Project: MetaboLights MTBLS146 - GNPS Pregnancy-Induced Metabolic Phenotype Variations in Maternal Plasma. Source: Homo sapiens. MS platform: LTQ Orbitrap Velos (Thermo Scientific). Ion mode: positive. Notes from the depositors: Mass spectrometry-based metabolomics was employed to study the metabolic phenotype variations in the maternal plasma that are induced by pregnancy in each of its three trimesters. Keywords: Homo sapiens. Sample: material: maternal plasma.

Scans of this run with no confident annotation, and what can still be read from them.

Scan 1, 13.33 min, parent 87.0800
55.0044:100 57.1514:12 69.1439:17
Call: Best ion formula, uncertain: C5H11O+. A better scan would help confirm this. Much of the strong signal is not assigned to this ion.

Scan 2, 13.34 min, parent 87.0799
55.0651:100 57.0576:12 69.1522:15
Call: Best ion formula, uncertain: C5H11O+. A better scan would help confirm this. Much of the strong signal is not assigned to this ion.

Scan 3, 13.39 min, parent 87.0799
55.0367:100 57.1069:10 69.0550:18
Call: Best ion formula, uncertain: C5H11O+. A better scan would help confirm this. Much of the strong signal is not assigned to this ion.

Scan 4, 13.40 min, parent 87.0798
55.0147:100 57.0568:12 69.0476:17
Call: Best ion formula, uncertain: C5H11O+. A better scan would help confirm this. Much of the strong signal is not assigned to this ion.

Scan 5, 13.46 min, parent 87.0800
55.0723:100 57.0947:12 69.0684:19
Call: Best ion formula, uncertain: C5H11O+. A better scan would help confirm this. Much of the strong signal is not assigned to this ion.

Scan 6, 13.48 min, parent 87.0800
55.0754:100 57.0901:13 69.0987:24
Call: Composition C5H11O+; not identified further. A better scan would help confirm this. Much of the strong signal is not assigned to this ion.

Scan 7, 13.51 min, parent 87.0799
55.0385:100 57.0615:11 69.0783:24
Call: Best ion formula, uncertain: C5H11O+. A better scan would help confirm this. Much of the strong signal is not assigned to this ion.

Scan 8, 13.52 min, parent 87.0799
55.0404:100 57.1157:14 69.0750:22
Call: Composition C5H11O+; not identified further. A better scan would help confirm this. Much of the strong signal is not assigned to this ion.

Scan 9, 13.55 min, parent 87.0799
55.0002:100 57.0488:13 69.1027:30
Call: Best ion formula, uncertain: C5H11O+. A better scan would help confirm this. Much of the strong signal is not assigned to this ion.

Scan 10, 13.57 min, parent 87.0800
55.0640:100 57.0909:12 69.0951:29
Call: Composition C5H11O+; not identified further. A better scan would help confirm this. Much of the strong signal is not assigned to this ion.

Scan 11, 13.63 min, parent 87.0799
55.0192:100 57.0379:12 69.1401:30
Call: Best ion formula, uncertain: C5H11O+. A better scan would help confirm this. Much of the strong signal is not assigned to this ion.

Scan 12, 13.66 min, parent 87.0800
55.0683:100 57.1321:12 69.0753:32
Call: Composition C5H11O+; not identified further. A better scan would help confirm this. Much of the strong signal is not assigned to this ion.

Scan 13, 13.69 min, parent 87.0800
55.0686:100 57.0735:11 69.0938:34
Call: Best ion formula, uncertain: C5H11O+. A better scan would help confirm this. Much of the strong signal is not assigned to this ion.

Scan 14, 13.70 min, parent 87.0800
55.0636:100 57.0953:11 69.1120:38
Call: Composition C5H11O+; not identified further. A better scan would help confirm this. Much of the strong signal is not assigned to this ion.

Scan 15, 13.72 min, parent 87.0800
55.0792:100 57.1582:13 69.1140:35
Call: Composition C5H11O+; not identified further. A better scan would help confirm this. Much of the strong signal is not assigned to this ion.

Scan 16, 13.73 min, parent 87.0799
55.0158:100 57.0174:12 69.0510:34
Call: Composition C5H11O+; not identified further. A better scan would help confirm this. Much of the strong signal is not assigned to this ion.

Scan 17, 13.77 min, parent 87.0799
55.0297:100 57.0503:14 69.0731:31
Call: Composition C5H11O+; not identified further. A better scan would help confirm this. Much of the strong signal is not assigned to this ion.

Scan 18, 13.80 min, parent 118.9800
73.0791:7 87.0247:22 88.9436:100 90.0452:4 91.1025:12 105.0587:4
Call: Reads as inorganic or metal-containing ion. A better scan would help confirm this.

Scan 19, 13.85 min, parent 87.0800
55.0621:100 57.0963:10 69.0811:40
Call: Best ion formula, uncertain: C5H11O+. A better scan would help confirm this. Much of the strong signal is not assigned to this ion.

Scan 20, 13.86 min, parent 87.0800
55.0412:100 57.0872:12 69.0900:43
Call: Composition C5H11O+; not identified further. A better scan would help confirm this. Much of the strong signal is not assigned to this ion.

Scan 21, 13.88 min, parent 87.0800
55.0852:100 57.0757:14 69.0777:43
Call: Composition C5H11O+; not identified further. A better scan would help confirm this. Much of the strong signal is not assigned to this ion.

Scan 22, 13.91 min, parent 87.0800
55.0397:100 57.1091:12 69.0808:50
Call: Composition C5H11O+; not identified further. A better scan would help confirm this. Much of the strong signal is not assigned to this ion.

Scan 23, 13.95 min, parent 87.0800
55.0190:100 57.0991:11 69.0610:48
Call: Best ion formula, uncertain: C5H11O+. A better scan would help confirm this. Much of the strong signal is not assigned to this ion.

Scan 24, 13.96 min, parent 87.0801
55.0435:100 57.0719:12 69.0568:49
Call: Best ion formula, uncertain: C5H11O+. A better scan would help confirm this. Much of the strong signal is not assigned to this ion.

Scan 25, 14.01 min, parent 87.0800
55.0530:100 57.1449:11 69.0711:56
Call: Best ion formula, uncertain: C5H11O+.
Annotated peaks: 55.0530 C4H7+ (loss of CH4O); 69.0711 C5H9+ (loss of H2O)
Chance of each structure for C5H10O [M+H]+: 3-Pentanone, CCC(=O)CC, p=0.25; Pentanal, CCCCC=O, p=0.10; Isovaleraldehyde, CC(C)CC=O, p=0.06; Cyclopentanol, OC1CCCC1, p=0.04; 2-methylbutanal, CCC(C)C=O, p=0.04; not listed, p=0.51

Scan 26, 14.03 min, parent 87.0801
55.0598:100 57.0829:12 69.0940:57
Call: Composition C5H11O+; not identified further. A better scan would help confirm this. Much of the strong signal is not assigned to this ion.

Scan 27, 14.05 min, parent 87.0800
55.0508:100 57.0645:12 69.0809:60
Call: Composition C5H11O+; not identified further. A better scan would help confirm this. Much of the strong signal is not assigned to this ion.

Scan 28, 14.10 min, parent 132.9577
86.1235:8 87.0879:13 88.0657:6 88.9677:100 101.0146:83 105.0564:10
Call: Reads as inorganic or metal-containing ion. A better scan would help confirm this.

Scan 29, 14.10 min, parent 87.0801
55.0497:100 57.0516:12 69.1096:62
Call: Composition C5H11O+; not identified further. A better scan would help confirm this. Much of the strong signal is not assigned to this ion.
